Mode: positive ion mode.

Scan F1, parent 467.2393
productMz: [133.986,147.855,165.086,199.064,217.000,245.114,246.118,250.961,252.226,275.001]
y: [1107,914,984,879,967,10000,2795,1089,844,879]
label: [null,null,null,null,null,"C13H18NaO3+",null,null,null,null]
Result: Best ion formula, uncertain: C26H36NaO6+. Confidence 0.59. Retention 279 s.

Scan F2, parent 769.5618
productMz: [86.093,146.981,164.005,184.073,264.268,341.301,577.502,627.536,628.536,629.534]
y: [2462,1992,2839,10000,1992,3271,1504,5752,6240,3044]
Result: Best ion formula, uncertain: C43H79NO8P+. The selected precursor is its M+1 isotope peak. Confidence 0.58. Retention 544 s.

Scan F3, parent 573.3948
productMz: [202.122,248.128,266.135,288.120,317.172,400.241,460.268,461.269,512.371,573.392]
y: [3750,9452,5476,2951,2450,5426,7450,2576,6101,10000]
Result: No annotation. Retention 592 s.

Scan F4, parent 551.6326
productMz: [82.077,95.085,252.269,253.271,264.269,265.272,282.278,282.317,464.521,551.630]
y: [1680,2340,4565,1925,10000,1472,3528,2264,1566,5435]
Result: Best ion formula, uncertain: C38H80N+. The selected precursor is its M+1 isotope peak. Retention 712 s.

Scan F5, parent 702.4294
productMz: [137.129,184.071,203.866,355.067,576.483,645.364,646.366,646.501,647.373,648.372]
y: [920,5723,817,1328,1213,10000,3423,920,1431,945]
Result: Ranked ion formulas (unconfirmed): C34H66NNaO10P+ (score 0.24, explains 81%). Retention 718 s.

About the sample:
Source given for the study: Homo sapiens
Acquired on: maXis
Preparation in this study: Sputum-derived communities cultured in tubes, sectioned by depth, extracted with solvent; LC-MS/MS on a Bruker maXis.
Material: sputum culture section
Dataset: 3D WinCF Tubes
